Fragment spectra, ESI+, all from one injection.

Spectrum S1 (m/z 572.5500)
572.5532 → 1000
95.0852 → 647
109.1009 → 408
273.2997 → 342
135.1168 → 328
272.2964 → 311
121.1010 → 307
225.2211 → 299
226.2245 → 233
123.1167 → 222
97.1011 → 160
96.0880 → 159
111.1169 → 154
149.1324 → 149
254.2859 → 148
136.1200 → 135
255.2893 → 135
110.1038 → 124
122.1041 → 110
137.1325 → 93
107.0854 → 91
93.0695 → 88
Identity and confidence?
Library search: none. No formula scored well. By mass alone: 149.1324 C11H17+, 137.1325 C10H17+, 135.1168 C10H15+, 123.1167 C9H15+, 121.1010 C9H13+, 111.1169 C8H15+, 109.1009 C8H13+, 107.0854 C8H11+, 97.1011 C7H13+, 95.0852 C7H11+, 93.0695 C7H9+. Retention time: 964 s.

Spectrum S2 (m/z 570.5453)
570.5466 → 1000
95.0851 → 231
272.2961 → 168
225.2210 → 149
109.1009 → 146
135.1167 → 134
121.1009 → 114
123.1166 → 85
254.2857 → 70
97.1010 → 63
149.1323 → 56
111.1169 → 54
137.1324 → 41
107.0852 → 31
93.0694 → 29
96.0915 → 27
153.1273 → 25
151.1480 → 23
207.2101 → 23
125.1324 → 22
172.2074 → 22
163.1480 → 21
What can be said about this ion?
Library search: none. No formula scored well. By mass alone: 163.1480 C12H19+, 153.1273 C10H17O+, 151.1480 C11H19+, 149.1323 C11H17+, 137.1324 C10H17+, 135.1167 C10H15+, 125.1324 C9H17+, 123.1166 C9H15+, 121.1009 C9H13+, 111.1169 C8H15+, 109.1009 C8H13+, 107.0852 C8H11+, 97.1010 C7H13+, 95.0851 C7H11+, 93.0694 C7H9+. Retention time: 965 s.

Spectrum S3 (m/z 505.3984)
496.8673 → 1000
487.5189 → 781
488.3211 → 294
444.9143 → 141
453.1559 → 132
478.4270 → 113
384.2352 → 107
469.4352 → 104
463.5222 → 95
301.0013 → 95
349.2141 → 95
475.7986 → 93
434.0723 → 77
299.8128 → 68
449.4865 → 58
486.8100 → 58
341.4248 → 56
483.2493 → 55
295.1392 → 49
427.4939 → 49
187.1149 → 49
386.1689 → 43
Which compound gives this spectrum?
Ion formula C30H53N2O4+; adduct and structure open. A better scan would help confirm this. Much of the strong signal is not assigned to this ion. Retention time: 972 s.

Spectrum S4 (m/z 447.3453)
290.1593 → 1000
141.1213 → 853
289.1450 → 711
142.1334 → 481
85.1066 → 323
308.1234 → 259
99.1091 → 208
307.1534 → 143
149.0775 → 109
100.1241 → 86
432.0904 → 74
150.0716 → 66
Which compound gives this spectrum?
Best ion formula, uncertain: C28H47O4+. A better scan would help confirm this. Much of the strong signal is not assigned to this ion. Retention time: 980 s.

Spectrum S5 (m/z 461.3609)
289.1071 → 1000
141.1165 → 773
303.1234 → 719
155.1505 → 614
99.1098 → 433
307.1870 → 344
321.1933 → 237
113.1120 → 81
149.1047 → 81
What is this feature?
Ion formula C29H49O4+; adduct and structure open. A better scan would help confirm this. Much of the strong signal is not assigned to this ion. Retention time: 983 s.

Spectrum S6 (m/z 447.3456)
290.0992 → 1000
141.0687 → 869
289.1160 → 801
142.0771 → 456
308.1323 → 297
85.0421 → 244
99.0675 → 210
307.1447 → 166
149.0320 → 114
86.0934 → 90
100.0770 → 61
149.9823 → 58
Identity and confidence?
Best ion formula, uncertain: C28H47O4+. A better scan would help confirm this. Much of the strong signal is not assigned to this ion. Retention time: 989 s.

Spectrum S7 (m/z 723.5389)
540.4739 → 1000 = C34H63NNaO2+ loss of C5H14NO4P
664.4661 → 415 = C36H68NNaO6P+ loss of C3H9N
146.9816 → 125 = C2H5NaO4P+
541.4764 → 57
What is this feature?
Tentatively the lipid SM 34:2;O2 (C39H77N2O6P, [M+Na]+). (p = 0.54). Retention time: 992 s.

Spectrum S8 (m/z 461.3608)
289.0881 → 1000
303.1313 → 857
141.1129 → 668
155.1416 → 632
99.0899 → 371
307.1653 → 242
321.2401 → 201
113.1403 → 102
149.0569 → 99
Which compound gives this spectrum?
Best ion formula, uncertain: C29H49O4+. A better scan would help confirm this. Much of the strong signal is not assigned to this ion. Retention time: 1005 s.

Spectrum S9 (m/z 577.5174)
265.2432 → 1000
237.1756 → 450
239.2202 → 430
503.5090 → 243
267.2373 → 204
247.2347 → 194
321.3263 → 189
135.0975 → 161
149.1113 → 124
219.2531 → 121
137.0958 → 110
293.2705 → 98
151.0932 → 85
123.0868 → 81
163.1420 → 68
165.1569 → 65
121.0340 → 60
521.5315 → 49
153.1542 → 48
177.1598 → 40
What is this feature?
Ion formula C37H69O4+; adduct and structure open. A better scan would help confirm this. Retention time: 1011 s.

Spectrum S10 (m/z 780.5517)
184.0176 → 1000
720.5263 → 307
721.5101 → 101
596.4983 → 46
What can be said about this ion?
Best ion formula, uncertain: C44H79NO8P+. Retention time: 1011 s.

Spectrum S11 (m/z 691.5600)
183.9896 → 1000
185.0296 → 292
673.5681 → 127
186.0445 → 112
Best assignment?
Reads as inorganic or metal-containing ion. A better scan would help confirm this. (p = 0.78). Retention time: 1022 s.

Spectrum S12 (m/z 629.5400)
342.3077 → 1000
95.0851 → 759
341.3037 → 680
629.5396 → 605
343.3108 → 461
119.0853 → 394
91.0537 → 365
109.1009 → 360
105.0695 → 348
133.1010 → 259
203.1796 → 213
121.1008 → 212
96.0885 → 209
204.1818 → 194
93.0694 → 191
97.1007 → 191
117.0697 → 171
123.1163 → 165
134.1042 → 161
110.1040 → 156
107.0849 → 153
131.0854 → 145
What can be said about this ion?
Best ion formula, uncertain: C41H71O4+. The selected precursor is its M+2 isotope peak. (p = 0.71). Retention time: 1029 s.

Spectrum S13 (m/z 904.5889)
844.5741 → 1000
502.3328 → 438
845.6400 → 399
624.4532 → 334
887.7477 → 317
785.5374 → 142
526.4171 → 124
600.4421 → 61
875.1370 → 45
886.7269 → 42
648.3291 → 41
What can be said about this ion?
Best ion formula, uncertain: C47H87NO13P+. A better scan would help confirm this. Retention time: 1033 s.

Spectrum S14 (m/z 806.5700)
746.5129 → 1000 = C43H73NO7P+ loss of C3H8O
747.4573 → 342
184.0522 → 230
622.5357 → 162 = C45H68N+ loss of CH13O8P
745.7150 → 120
623.5126 → 61 = C38H72O4P+ loss of C8H9NO4
Best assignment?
Best ion formula, uncertain: C46H81NO8P+. A better scan would help confirm this. (p = 0.71). Retention time: 1051 s.

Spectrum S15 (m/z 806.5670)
184.0598 → 1000 = C8H10NO4+
746.4846 → 782 = C43H71O8P+•
747.4678 → 278
622.4808 → 117
745.6193 → 91
623.4515 → 57
What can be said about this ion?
Best ion formula, uncertain: C46H81NO8P+. (p = 0.57). Retention time: 1072 s.

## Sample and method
Organism or sample type: Homo sapiens
Mass spectrometer: LTQ Velos ETD
Study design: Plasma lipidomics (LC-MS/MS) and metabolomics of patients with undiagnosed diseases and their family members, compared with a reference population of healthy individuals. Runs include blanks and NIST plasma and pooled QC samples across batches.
Method: LC-MS/MS lipidomics, positive mode
Clinical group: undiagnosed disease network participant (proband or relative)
Material: blood plasma
Data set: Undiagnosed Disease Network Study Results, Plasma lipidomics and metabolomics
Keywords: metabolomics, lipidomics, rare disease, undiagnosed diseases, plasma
